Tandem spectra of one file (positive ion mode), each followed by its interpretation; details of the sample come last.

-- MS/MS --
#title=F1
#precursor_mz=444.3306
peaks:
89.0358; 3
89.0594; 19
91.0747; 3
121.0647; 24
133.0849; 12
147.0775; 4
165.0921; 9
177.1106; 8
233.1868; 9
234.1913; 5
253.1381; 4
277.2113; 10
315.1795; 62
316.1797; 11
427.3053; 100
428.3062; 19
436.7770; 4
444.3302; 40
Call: Likely CC(C)(C)CC(C)(C)c1ccc(OCCOCCOCCOCCOCCO)cc1 (C24H42O6, [M+NH4]+). Class: Benzene and substituted derivatives. Confidence 0.73. Retention time: 10.9 min.
Peak formulas, by exact mass: m/z 444.3302 precursor; m/z 427.3053 C24H43O6+ (NH3 lost); m/z 315.1795 C16H27O6+; m/z 121.0647 C8H9O+
Chance of each structure for C24H42O6 [M+NH4]+: CC(C)(C)CC(C)(C)c1ccc(OCCOCCOCCOCCOCCO)cc1 (0.73); CCCCCC(C)(C)c1ccc(OCCOCCOCCOCCOCCO)cc1 (0.05); not listed (0.22)

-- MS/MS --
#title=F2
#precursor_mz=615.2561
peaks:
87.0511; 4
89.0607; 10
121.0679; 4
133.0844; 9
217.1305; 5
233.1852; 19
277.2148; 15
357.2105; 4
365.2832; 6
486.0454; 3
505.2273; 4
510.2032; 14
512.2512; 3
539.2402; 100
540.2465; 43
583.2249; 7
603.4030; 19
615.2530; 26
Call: Tentative composition C35H36N4NaO5+. This ion alone may not settle the call. Confidence 0.73. Retention time: 9.9 min.
Peak formulas, by exact mass: m/z 615.2530 precursor; m/z 583.2249 C34H32N4NaO4+ (CH4O lost)

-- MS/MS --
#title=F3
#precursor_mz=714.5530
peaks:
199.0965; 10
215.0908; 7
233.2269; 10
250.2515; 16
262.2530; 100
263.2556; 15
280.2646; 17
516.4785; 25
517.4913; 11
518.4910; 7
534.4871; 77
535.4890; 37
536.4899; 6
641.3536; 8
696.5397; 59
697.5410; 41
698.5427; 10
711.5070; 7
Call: A weak lead: HexCer 34:2;O3, C40H75NO9, [M+H]+. Confidence 0.60. Retention time: 11.6 min.
Peak formulas, by exact mass: m/z 696.5397 C40H74NO8+ (H2O lost); m/z 534.4871 C34H64NO3+; m/z 518.4910 C34H64NO2+; m/z 517.4913 C35H65O2+; m/z 516.4785 C34H62NO2+; m/z 280.2646 C18H34NO+; m/z 262.2530 C18H32N+; m/z 250.2515 C17H32N+; m/z 233.2269 C17H29+; m/z 215.0908 C10H15O5+; m/z 199.0965 C10H15O4+

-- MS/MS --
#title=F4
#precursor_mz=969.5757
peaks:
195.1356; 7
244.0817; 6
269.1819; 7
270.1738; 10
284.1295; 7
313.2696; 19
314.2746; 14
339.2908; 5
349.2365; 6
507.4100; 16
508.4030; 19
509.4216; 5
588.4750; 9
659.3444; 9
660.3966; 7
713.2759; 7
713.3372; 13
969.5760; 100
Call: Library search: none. No formula scored well. Retention time: 9.9 min.

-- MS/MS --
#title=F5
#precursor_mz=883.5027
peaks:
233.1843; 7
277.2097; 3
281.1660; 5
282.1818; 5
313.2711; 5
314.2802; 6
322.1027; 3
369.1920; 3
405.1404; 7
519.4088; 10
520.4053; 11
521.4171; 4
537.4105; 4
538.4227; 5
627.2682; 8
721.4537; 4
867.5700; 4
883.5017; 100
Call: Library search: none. No formula scored well. Losses from the precursor: C6H10O5 to 721.4537. Retention time: 9.4 min.

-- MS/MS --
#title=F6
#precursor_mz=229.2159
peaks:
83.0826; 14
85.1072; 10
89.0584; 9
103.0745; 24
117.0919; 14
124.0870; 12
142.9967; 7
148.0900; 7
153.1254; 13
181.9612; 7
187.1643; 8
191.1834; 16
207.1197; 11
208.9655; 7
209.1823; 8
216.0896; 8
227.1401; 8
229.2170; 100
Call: Likely formula C14H28O2 ([M+H]+, ion C14H29O2+). Retention time: 9.0 min.

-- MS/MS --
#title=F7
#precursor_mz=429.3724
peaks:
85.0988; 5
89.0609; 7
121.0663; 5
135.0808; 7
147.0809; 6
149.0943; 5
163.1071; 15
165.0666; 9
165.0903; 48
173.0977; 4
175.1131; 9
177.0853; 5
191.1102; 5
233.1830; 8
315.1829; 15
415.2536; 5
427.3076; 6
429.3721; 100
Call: Tentative composition C29H49O2+. Retention time: 12.6 min.

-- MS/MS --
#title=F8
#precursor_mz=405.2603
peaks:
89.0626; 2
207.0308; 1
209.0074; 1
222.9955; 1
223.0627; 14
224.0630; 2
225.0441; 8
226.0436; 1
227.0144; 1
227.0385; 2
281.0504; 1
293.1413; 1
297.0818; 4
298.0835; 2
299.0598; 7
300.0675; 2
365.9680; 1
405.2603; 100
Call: Reads as siloxane background ion. Confidence 0.95. Retention time: 10.5 min.

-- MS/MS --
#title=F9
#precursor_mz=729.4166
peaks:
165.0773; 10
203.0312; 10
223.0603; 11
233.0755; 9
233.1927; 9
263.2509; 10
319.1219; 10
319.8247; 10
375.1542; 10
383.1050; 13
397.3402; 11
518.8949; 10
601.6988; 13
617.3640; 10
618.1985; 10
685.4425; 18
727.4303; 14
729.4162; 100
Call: Tentative composition C36H66KO12+. This ion alone may not settle the call. Retention time: 11.0 min.

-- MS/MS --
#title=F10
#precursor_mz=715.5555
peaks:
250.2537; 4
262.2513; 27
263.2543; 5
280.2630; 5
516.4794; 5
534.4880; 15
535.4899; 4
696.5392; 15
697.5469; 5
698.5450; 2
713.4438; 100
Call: Ion formula C40H76NO9+; adduct and structure open. What was isolated is the M+1 isotope of that ion. Retention time: 11.6 min.

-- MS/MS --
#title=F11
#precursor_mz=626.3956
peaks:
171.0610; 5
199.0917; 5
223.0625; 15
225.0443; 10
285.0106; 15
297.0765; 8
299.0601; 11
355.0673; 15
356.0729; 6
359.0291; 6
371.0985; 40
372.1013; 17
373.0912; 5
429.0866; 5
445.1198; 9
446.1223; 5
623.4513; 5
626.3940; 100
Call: Reads as siloxane background ion. Confidence 0.95. Retention time: 11.2 min.

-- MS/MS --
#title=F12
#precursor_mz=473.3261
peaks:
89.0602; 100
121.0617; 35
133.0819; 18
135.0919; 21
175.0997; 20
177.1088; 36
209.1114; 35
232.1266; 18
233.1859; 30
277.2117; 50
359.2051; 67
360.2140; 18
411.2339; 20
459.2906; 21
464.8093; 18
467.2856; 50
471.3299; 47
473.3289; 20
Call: Tentative composition C26H47O7+. What was isolated is the M+2 isotope of that ion. Retention time: 11.0 min.

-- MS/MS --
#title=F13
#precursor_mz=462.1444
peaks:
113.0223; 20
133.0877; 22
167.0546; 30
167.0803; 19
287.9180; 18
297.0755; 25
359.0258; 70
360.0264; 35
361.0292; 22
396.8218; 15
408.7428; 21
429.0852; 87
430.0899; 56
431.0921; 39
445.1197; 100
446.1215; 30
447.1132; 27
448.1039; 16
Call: Reads as siloxane background ion. A better scan would help confirm this. Confidence 0.93. Retention time: 12.7 min.

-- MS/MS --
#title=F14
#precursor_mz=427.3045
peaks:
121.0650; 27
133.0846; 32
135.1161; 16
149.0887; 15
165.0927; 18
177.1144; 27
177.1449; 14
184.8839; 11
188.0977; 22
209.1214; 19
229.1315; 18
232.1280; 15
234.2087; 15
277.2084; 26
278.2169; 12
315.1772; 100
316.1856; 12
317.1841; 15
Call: Ion formula C24H43O6+; adduct and structure open. This ion alone may not settle the call. Retention time: 12.3 min.

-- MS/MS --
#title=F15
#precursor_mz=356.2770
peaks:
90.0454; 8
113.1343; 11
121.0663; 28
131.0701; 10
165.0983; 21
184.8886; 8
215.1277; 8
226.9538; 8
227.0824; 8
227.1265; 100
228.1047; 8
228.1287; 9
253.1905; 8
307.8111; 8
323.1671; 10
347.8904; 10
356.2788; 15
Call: Ion formula C20H38NO4+; adduct and structure open. Class: Benzene and substituted derivatives. A better scan would help confirm this. Confidence 0.98. Retention time: 11.6 min.
Peak formulas, by exact mass: m/z 356.2788 precursor; m/z 227.1265 C12H19O4+; m/z 215.1277 C11H19O4+; m/z 131.0701 C6H11O3+

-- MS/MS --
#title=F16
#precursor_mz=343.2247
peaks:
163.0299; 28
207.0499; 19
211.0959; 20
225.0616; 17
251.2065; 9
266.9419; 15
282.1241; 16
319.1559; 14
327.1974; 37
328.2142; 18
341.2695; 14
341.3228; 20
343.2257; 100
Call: Tentative composition C20H32NaO3+. This ion alone may not settle the call. Retention time: 9.0 min.

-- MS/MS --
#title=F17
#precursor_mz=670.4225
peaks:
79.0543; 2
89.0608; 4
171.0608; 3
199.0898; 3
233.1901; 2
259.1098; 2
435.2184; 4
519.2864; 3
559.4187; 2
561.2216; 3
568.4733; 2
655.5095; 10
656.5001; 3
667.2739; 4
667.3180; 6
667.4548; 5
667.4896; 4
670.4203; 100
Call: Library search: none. No formula scored well. By mass alone: 89.0608 C4H9O2+, 79.0543 C6H7+. Commonly read as 89.0608 (polyethylene glycol unit), though other structures fit. Retention time: 9.4 min.

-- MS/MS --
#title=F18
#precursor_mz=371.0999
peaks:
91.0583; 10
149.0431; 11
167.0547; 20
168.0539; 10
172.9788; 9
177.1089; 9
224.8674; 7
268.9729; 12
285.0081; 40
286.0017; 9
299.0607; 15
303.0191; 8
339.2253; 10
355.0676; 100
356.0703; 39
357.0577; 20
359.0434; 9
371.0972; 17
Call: Reads as siloxane background ion. Confidence 0.95. Retention time: 10.3 min.

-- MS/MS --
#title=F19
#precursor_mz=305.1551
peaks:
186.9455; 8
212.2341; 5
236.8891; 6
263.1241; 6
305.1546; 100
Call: Tentative composition C16H22ClN4+. A better scan would help confirm this. Retention time: 11.2 min.

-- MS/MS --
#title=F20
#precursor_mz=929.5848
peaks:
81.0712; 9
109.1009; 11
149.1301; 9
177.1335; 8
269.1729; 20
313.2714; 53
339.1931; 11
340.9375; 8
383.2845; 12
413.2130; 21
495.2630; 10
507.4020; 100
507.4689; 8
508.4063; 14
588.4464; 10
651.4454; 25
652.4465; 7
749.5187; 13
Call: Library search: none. No formula scored well. Losses from the precursor: C6H12O6 to 749.5187. By mass alone: 109.1009 C8H13+. Retention time: 9.9 min.

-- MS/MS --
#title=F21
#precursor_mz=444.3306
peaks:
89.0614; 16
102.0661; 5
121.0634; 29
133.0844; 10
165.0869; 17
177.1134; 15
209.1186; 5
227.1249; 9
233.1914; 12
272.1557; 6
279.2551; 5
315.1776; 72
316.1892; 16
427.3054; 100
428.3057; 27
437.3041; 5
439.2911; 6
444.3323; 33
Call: Likely CC(C)(C)CC(C)(C)c1ccc(OCCOCCOCCOCCOCCO)cc1 (C24H42O6, [M+NH4]+). Class: Benzene and substituted derivatives. Confidence 0.73. Retention time: 9.8 min.
Peak formulas, by exact mass: m/z 444.3323 precursor; m/z 427.3054 C24H43O6+ (NH3 lost); m/z 315.1776 C16H27O6+; m/z 227.1249 C12H19O4+; m/z 121.0634 C8H9O+
Chance of each structure for C24H42O6 [M+NH4]+: CC(C)(C)CC(C)(C)c1ccc(OCCOCCOCCOCCOCCO)cc1 (0.73); CCCCCC(C)(C)c1ccc(OCCOCCOCCOCCOCCO)cc1 (0.05); not listed (0.22)

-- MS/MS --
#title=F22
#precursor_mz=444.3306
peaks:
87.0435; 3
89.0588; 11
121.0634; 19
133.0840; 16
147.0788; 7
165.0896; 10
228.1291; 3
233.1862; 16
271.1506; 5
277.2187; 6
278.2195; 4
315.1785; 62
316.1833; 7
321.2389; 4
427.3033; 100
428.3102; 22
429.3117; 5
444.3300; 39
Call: Likely CC(C)(C)CC(C)(C)c1ccc(OCCOCCOCCOCCOCCO)cc1 (C24H42O6, [M+NH4]+). Class: Benzene and substituted derivatives. Confidence 0.74. Retention time: 12.6 min.
Peak formulas, by exact mass: m/z 444.3300 precursor; m/z 427.3033 C24H43O6+ (NH3 lost); m/z 315.1785 C16H27O6+; m/z 271.1506 C14H23O5+; m/z 165.0896 C10H13O2+; m/z 147.0788 C10H11O+; m/z 121.0634 C8H9O+
Chance of each structure for C24H42O6 [M+NH4]+: CC(C)(C)CC(C)(C)c1ccc(OCCOCCOCCOCCOCCO)cc1 (0.74); CCCCCC(C)(C)c1ccc(OCCOCCOCCOCCOCCO)cc1 (0.05); not listed (0.21)

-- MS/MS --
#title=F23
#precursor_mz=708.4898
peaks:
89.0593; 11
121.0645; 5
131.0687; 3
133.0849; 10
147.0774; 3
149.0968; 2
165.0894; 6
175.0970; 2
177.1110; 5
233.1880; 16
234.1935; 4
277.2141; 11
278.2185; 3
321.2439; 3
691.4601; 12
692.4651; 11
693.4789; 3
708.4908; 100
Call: [M+NH4]+ of C36H66O12; best candidate, uncertain: Octoxynol-11, CC(C)(C)CC(C)(C)c1ccc(OCCOCCOCCOCCOCCOCCOCCOCCOCCOCCOCCO)cc1. Confidence 0.50. Retention time: 10.3 min.
Peak formulas, by exact mass: m/z 708.4908 precursor; m/z 691.4601 C36H67O12+ (NH3 lost); m/z 277.2141 C18H29O2+; m/z 233.1880 C16H25O+; m/z 177.1110 C8H17O4+; m/z 175.0970 C8H15O4+; m/z 165.0894 C10H13O2+; m/z 149.0968 C10H13O+; m/z 133.0849 C6H13O3+; m/z 131.0687 C6H11O3+; m/z 121.0645 C8H9O+; m/z 89.0593 C4H9O2+
Chance of each structure for C36H66O12 [M+NH4]+: Octoxynol-11, CC(C)(C)CC(C)(C)c1ccc(OCCOCCOCCOCCOCCOCCOCCOCCOCCOCCOCCO)cc1 (0.50); CCCCCCCCc1ccc(OCCOCCOCCOCCOCCOCCOCCOCCOCCOCCOCCO)cc1 (0.11); not listed (0.39)

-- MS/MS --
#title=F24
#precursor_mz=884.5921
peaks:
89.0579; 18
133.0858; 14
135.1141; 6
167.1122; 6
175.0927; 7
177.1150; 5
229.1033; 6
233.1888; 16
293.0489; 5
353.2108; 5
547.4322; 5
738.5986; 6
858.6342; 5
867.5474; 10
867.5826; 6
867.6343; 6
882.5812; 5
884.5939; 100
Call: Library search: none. No formula scored well. By mass alone: 89.0579 C4H9O2+. Commonly read as 89.0579 (polyethylene glycol unit), though other structures fit. Retention time: 10.1 min.

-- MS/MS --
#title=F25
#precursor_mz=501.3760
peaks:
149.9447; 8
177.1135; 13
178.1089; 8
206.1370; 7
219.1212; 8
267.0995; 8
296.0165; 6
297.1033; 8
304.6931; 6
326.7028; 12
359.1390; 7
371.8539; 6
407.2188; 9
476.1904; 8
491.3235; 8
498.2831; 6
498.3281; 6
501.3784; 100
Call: Ion formula C26H54NaO7+; adduct and structure open. This ion alone may not settle the call. Retention time: 9.6 min.

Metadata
Species: Citrus sinensis
Acquired on: maXis 4G
Extract: ethanol (100%)
Material: leaf
Dataset: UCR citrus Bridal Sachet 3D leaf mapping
